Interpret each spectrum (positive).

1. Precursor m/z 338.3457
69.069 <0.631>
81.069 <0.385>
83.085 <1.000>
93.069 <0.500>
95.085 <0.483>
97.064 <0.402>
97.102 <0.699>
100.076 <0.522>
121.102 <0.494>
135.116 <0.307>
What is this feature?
C22H44NO+; most likely C22H43NO as [M+H]+. No structure assigned. This scan alone may not settle the call. Elutes at 585 s.
Peaks:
m/z 135.116 C10H15+
m/z 121.102 C9H13+
m/z 100.076 C5H10NO+
m/z 97.102 C7H13+
m/z 97.064 C6H9O+
m/z 95.085 C7H11+
m/z 93.069 C7H9+
m/z 83.085 C6H11+
m/z 81.069 C6H9+
m/z 69.069 C5H9+

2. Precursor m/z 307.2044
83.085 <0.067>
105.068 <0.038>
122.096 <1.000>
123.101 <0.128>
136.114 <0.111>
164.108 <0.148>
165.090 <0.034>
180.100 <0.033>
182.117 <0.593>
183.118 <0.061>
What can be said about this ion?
Ion formula probably C17H27N2O3+. Elutes at 261 s.
Peaks:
m/z 182.117 C10H16NO2+ (loss of C7H11NO)
m/z 164.108 C10H14NO+ (loss of C7H13NO2)
m/z 122.096 C8H12N+ (loss of C9H15NO3)
m/z 83.085 C6H11+

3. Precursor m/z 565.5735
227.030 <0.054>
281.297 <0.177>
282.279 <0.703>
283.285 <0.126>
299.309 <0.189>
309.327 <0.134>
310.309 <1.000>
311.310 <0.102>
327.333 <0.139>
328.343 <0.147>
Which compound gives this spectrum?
Likely N-[2-(hexadecanoylamino)ethyl]octadecanamide, CCCCCCCCCCCCCCCCCC(=O)NCCNC(=O)CCCCCCCCCCCCCCC or a close isomer (C36H72N2O2, [M+H]+). Likely class: Fatty Acyls. Elutes at 581 s.
Peaks:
m/z 327.333 C20H43N2O+
m/z 310.309 C20H40NO+
m/z 309.327 C20H41N2+
m/z 282.279 C18H36NO+
m/z 281.297 C18H37N2+
Possible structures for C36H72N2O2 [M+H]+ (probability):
N-[2-(hexadecanoylamino)ethyl]octadecanamide, CCCCCCCCCCCCCCCCCC(=O)NCCNC(=O)CCCCCCCCCCCCCCC 0.73
other 0.27

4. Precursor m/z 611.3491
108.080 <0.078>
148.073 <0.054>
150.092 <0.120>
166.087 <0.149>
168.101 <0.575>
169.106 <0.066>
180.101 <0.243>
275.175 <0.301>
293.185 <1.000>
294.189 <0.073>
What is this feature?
C33H47N4O7+; most likely C33H46N4O7 as [M+H]+. No structure assigned. Likely class: Tetrapyrroles and derivatives. Elutes at 286 s.
Peaks:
m/z 293.185 C16H25N2O3+
m/z 180.101 C10H14NO2+
m/z 168.101 C9H14NO2+
m/z 150.092 C9H12NO+
m/z 108.080 C7H10N+

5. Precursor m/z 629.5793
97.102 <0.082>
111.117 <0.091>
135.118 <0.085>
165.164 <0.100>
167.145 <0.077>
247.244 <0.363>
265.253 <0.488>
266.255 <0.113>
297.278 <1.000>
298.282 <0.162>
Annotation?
Composition C38H77O6+; not identified further. This scan alone may not settle the call. Elutes at 488 s.
Peaks:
m/z 297.278 C19H37O2+
m/z 265.253 C18H33O+
m/z 165.164 C12H21+
m/z 135.118 C10H15+
m/z 111.117 C8H15+
m/z 97.102 C7H13+
Possible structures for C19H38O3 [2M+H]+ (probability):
Methyl 12-hydroxyoctadecanoate, CCCCCCC(O)CCCCCCCCCCC(=O)OC 0.16
methyl 11-hydroxyoctadecanoate, CCCCCCCC(O)CCCCCCCCCC(=O)OC 0.11
methyl 10-hydroxyoctadecanoate, CCCCCCCCC(O)CCCCCCCCC(=O)OC 0.09
methyl (9R)-9-hydroxyoctadecanoate, CCCCCCCCCC(O)CCCCCCCC(=O)OC 0.05
methyl 14-hydroxyoctadecanoate, CCCCC(O)CCCCCCCCCCCCC(=O)OC 0.04
other 0.55

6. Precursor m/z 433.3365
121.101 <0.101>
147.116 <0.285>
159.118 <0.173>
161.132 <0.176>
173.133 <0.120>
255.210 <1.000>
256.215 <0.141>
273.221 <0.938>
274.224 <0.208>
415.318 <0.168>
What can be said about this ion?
[M+H]+ of C27H44O4; a weak lead is Barbourgenin, CC1C2C(CC3C4CCC5CC(O)CCC5(C)C4CCC32C)OC12CCC(CO)CO2 or something close to it. Elutes at 418 s.
Peaks:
m/z 415.318 C27H43O3+ (loss of H2O)
m/z 273.221 C19H29O+ (loss of C8H16O3)
m/z 255.210 C19H27+ (loss of C8H18O4)
m/z 173.133 C13H17+
m/z 161.132 C12H17+
m/z 159.118 C12H15+
m/z 147.116 C11H15+
m/z 121.101 C9H13+

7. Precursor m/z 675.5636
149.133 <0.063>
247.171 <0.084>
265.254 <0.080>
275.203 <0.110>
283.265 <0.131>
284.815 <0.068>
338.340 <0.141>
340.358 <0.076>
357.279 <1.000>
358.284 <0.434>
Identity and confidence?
C42H75O6+; most likely C42H74O6 as [M+H]+. No structure assigned. Likely class: Steroids and steroid derivatives. This scan alone may not settle the call. Elutes at 587 s.
Peaks:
m/z 357.279 C24H37O2+
m/z 265.254 C18H33O+
m/z 149.133 C11H17+
Possible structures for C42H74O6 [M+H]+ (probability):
CCCCCCC(O)CCCCCCCCCCC(=O)OC1CCC2(C)C(CCC3C2CC(O)C2(C)C(C(C)CCC(=O)O)CCC32)C1 (in silico) 0.07
CCCCCCC(O)CCCCCCCCCCC(=O)OC1CCC2(C)C(C1)CC(O)C1C2CCC2(C)C(C(C)CCC(=O)O)CCC12 (in silico) 0.05
other 0.88

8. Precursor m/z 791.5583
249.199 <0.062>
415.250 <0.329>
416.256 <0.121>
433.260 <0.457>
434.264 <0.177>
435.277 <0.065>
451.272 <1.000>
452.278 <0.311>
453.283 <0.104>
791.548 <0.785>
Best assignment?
Ion formula probably C48H80KO6+. This ion alone may not settle the call. Elutes at 417 s.

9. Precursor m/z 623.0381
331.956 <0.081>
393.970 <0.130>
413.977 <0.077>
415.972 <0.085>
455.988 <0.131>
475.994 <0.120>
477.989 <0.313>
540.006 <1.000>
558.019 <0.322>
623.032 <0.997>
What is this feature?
Reads as inorganic or metal-containing ion. This scan alone may not settle the call. Elutes at 454 s.

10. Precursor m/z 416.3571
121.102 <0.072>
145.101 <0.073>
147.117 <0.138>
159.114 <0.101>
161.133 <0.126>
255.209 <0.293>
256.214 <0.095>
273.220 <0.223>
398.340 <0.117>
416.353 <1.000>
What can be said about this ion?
[M+H]+ of C27H45NO2, probably Tomatidine, CC1CCC2(NC1)OC1CC3C4CCC5CC(O)CCC5(C)C4CCC3(C)C1C2C. Likely class: Steroids and steroid derivatives. This scan alone may not settle the call. Elutes at 314 s.
Peaks:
m/z 416.353 precursor
m/z 398.340 C27H44NO+ (loss of H2O)
m/z 273.220 C19H29O+ (loss of C8H17NO)
m/z 255.209 C19H27+ (loss of C8H19NO2)
m/z 161.133 C12H17+
m/z 159.114 C12H15+
m/z 147.117 C11H15+
m/z 145.101 C11H13+
m/z 121.102 C9H13+
Possible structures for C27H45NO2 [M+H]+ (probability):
Tomatidine, CC1CCC2(NC1)OC1CC3C4CCC5CC(O)CCC5(C)C4CCC3(C)C1C2C 0.85
other 0.15

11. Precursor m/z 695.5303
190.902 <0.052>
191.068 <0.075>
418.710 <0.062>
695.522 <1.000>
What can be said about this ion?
Ion formula probably C42H72NaO6+. This scan alone may not settle the call. Elutes at 572 s.

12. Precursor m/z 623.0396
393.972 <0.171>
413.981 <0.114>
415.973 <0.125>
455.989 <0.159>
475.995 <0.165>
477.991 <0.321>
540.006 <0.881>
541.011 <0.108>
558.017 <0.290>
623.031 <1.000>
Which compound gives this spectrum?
Reads as inorganic or metal-containing ion. This scan alone may not settle the call. Elutes at 258 s.

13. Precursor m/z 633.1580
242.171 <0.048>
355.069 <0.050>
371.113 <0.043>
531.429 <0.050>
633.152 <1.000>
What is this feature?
Reads as siloxane background ion. This scan alone may not settle the call. Elutes at 539 s.

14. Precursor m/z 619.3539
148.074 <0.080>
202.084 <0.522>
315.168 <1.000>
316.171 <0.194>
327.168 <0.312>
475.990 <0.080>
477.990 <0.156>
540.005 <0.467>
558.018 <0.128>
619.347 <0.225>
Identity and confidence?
[M+Na]+ of C33H48N4O6, probably Stercobilinogen, CCC1C(=O)NC(Cc2[nH]c(Cc3[nH]c(CC4NC(=O)C(C)C4CC)c(C)c3CCC(=O)O)c(CCC(=O)O)c2C)C1C. Elutes at 323 s.
Possible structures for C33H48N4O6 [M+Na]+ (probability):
Stercobilinogen, CCC1C(=O)NC(Cc2[nH]c(Cc3[nH]c(CC4NC(=O)C(C)C4CC)c(C)c3CCC(=O)O)c(CCC(=O)O)c2C)C1C 0.71
other 0.29

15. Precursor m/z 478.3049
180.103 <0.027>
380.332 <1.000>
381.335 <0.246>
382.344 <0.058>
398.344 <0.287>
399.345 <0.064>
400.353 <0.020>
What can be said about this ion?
Ion formula probably C27H44NO4S+. Likely class: Steroids and steroid derivatives. Elutes at 266 s.
Peaks:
m/z 398.344 C27H44NO+ (loss of SO3)
m/z 382.344 C27H44N+ (loss of O4S)
m/z 380.332 C27H42N+ (loss of H2O4S)

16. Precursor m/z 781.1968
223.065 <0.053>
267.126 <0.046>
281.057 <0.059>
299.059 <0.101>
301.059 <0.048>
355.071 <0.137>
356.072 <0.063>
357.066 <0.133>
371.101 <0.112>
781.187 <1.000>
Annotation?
Reads as siloxane background ion. This scan alone may not settle the call. Elutes at 597 s.

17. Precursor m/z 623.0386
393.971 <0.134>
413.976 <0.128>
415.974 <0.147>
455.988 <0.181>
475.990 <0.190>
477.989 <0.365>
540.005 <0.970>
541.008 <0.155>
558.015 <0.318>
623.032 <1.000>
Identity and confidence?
Reads as inorganic or metal-containing ion. This scan alone may not settle the call. Elutes at 456 s.

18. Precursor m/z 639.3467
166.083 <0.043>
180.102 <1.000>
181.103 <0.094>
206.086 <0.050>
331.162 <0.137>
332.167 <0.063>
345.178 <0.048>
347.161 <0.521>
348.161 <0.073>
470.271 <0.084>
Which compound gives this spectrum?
Ion formula probably C34H47N4O8+. This scan alone may not settle the call. Elutes at 281 s.
Peaks:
m/z 180.102 C10H14NO2+

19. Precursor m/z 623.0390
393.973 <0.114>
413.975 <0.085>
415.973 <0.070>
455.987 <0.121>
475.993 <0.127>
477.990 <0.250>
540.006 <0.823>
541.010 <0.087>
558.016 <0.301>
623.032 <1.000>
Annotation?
Reads as inorganic or metal-containing ion. This scan alone may not settle the call. Elutes at 579 s.

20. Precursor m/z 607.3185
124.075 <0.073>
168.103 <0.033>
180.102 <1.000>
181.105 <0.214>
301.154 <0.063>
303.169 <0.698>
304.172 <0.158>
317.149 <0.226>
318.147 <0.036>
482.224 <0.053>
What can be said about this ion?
C33H43N4O7+; most likely C33H42N4O7 as [M+H]+. No structure assigned. Likely class: Tetrapyrroles and derivatives. Elutes at 262 s.
Peaks:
m/z 303.169 C17H23N2O3+
m/z 180.102 C10H14NO2+
m/z 124.075 C7H10NO+

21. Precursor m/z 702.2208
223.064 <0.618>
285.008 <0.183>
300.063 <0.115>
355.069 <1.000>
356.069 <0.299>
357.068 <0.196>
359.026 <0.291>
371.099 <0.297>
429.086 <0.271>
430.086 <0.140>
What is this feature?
Reads as siloxane background ion. Elutes at 570 s.

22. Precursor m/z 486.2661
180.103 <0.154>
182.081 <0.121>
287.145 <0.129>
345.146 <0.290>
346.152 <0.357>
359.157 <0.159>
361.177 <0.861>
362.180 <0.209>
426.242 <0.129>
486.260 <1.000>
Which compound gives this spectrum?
C26H36N3O6+; most likely C26H35N3O6 as [M+H]+. No structure assigned. Elutes at 285 s.
Peaks:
m/z 486.260 precursor
m/z 359.157 C19H23N2O5+ (loss of C7H13NO)
m/z 287.145 C14H23O6+ (loss of C12H13N3)
m/z 182.081 C9H12NO3+
m/z 180.103 C10H14NO2+

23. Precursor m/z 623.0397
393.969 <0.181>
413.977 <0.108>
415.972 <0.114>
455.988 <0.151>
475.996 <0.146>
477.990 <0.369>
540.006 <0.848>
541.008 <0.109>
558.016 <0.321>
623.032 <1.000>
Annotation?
Reads as inorganic or metal-containing ion. This scan alone may not settle the call. Elutes at 290 s.

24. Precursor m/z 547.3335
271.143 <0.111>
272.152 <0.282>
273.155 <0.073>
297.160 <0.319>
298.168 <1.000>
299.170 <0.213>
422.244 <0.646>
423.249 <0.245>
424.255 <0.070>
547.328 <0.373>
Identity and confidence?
Ion formula probably C32H43N4O4+. This scan alone may not settle the call. Elutes at 261 s.
Peaks:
m/z 547.328 precursor
m/z 424.255 C25H34N3O3+ (loss of C7H9NO)
m/z 271.143 C16H19N2O2+

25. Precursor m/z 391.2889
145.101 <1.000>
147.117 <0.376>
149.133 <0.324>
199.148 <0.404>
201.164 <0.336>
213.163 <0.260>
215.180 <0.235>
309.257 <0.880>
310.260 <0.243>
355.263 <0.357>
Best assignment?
Tentatively 12-Ketolithocholic acid, CC(CCC(=O)O)C1CCC2C3CCC4CC(O)CCC4(C)C3CC(=O)C12C (C24H38O4, [M+H]+). Likely class: Steroids and steroid derivatives. Elutes at 340 s.
Peaks:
m/z 355.263 C24H35O2+ (loss of 2 H2O)
m/z 309.257 C23H33+ (loss of CH6O4)
m/z 215.180 C16H23+ (loss of C8H16O4)
m/z 213.163 C16H21+ (loss of C8H18O4)
m/z 201.164 C15H21+ (loss of C9H18O4)
m/z 199.148 C15H19+ (loss of C9H20O4)
m/z 149.133 C11H17+
m/z 147.117 C11H15+
m/z 145.101 C11H13+
Possible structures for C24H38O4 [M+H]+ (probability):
12-Ketolithocholic acid, CC(CCC(=O)O)C1CCC2C3CCC4CC(O)CCC4(C)C3CC(=O)C12C 0.56
CC(CC(O)C(=O)O)C1CCC2C3CCC4CCCCC4(C)C3CC(=O)C12C 0.05
7beta-Hydroxy-12-oxo-5beta-cholan-24-oic Acid, CC(CCC(=O)O)C1CCC2C3C(O)CC4CCCCC4(C)C3CC(=O)C12C 0.04
other 0.35

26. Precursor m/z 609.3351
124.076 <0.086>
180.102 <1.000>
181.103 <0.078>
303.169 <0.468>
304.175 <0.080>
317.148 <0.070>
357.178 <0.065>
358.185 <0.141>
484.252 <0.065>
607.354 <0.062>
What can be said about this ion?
Ion formula probably C33H45N4O7+. This scan alone may not settle the call. Elutes at 266 s.
Peaks:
m/z 484.252 C30H34N3O3+ (loss of C3H11NO4)
m/z 303.169 C17H23N2O3+
m/z 180.102 C10H14NO2+
m/z 124.076 C7H10NO+

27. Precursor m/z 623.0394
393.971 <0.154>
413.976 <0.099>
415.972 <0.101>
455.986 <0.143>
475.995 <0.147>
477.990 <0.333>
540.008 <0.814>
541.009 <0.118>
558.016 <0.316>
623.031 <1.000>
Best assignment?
Reads as inorganic or metal-containing ion. This scan alone may not settle the call. Elutes at 383 s.

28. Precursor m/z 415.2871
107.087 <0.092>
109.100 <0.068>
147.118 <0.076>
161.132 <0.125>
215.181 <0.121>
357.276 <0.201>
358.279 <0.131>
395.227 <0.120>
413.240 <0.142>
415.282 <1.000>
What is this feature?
Likely ChenoDeoxyCholic acid, CC(CCC(=O)O)C1CCC2C3C(O)CC4CC(O)CCC4(C)C3CCC12C or a close isomer (C24H40O4, [M+Na]+). Likely class: Steroids and steroid derivatives. This scan alone may not settle the call. Elutes at 358 s.
Peaks:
m/z 415.282 precursor
m/z 161.132 C12H17+
m/z 147.118 C11H15+
m/z 109.100 C8H13+
Possible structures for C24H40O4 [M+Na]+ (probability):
Deoxycholic acid, CC(CCC(=O)O)C1CCC2C3CCC4CC(O)CCC4(C)C3CC(O)C12C 0.30
ChenoDeoxyCholic acid, CC(CCC(=O)O)C1CCC2C3C(O)CC4CC(O)CCC4(C)C3CCC12C 0.05
CC(CCC(=O)O)C1CCC2C3CCC4CC(O)CCC4(C)C3C(O)CC12C 0.04
other 0.61

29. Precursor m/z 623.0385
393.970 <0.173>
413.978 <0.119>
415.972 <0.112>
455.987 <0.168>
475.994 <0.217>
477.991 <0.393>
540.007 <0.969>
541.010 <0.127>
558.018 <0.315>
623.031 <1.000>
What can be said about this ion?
Reads as inorganic or metal-containing ion. This scan alone may not settle the call. Elutes at 351 s.

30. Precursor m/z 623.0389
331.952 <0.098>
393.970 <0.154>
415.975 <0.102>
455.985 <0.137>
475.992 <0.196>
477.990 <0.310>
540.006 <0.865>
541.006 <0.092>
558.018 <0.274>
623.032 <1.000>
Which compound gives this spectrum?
Reads as inorganic or metal-containing ion. This scan alone may not settle the call. Elutes at 519 s.

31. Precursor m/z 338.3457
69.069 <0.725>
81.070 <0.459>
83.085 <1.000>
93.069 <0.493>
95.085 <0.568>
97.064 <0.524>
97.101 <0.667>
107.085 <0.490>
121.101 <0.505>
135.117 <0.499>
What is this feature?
Likely the lipid FA 22:1 amide (C22H43NO, [M+H]+). Elutes at 554 s.
Peaks:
m/z 135.117 C10H15+
m/z 121.101 C9H13+
m/z 107.085 C8H11+
m/z 97.101 C7H13+
m/z 97.064 C6H9O+
m/z 95.085 C7H11+
m/z 93.069 C7H9+
m/z 83.085 C6H11+
m/z 81.070 C6H9+
m/z 69.069 C5H9+

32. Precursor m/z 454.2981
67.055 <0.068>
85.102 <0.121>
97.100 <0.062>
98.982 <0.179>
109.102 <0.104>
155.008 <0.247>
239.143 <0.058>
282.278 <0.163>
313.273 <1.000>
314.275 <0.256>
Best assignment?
Likely the lipid LPE 16:0 (C21H44NO7P, [M+H]+). Elutes at 387 s.
Peaks:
m/z 313.273 C19H37O3+ (loss of C2H8NO4P)
m/z 282.278 C18H36NO+ (loss of C3H9O6P)
m/z 239.143 C17H19O+
m/z 155.008 C3H8O5P+
m/z 109.102 C8H13+
m/z 98.982 H4O4P+
m/z 97.100 C7H13+
m/z 85.102 C6H13+
m/z 67.055 C5H7+

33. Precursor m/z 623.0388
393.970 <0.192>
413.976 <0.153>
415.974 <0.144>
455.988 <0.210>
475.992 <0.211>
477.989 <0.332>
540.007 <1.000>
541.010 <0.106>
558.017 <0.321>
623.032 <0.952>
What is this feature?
Reads as inorganic or metal-containing ion. This scan alone may not settle the call. Elutes at 321 s.

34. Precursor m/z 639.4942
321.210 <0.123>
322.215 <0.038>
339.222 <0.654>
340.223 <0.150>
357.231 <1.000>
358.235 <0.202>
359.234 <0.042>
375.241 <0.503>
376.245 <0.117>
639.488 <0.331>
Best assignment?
Ion formula probably C36H67N2O7+. The call may need more than this one scan. Elutes at 428 s.

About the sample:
Source: Homo sapiens
Mass spectrometer: maXis
Study design: Untargeted metabolomics of human fecal samples from people with inflammatory bowel disease (Crohn's disease, ulcerative colitis) and healthy people, to relate metabolite profiles to disease group and severity. Runs include extraction blanks, no-injection blanks and standard mixes.
Preparation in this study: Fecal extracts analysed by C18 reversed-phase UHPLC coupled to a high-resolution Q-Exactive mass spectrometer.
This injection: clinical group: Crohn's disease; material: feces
Study: IBD Severity Part 2 Human Samples
